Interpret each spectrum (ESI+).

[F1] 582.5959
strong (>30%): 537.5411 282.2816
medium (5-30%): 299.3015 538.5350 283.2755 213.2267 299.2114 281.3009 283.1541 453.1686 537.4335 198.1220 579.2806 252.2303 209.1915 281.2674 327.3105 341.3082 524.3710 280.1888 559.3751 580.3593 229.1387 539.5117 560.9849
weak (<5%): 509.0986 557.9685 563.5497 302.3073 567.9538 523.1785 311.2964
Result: Tentative composition C36H76N3O2+. This scan alone may not settle the call. Retention time: 10.5 min.

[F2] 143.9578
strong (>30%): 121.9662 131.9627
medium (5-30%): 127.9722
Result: Reads as inorganic or metal-containing ion. This scan alone may not settle the call. Estimated probability 0.57. Retention time: 10.5 min.

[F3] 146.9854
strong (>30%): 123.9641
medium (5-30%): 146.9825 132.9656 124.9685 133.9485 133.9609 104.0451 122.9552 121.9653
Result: Reads as inorganic or metal-containing ion. Estimated probability 0.80. Retention time: 10.5 min.

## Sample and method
Species: Homo sapiens
Mass spectrometer: maXis
Study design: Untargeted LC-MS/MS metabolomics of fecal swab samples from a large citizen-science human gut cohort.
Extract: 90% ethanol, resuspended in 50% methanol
Material: feces
Study: AmericanGut3K dataset
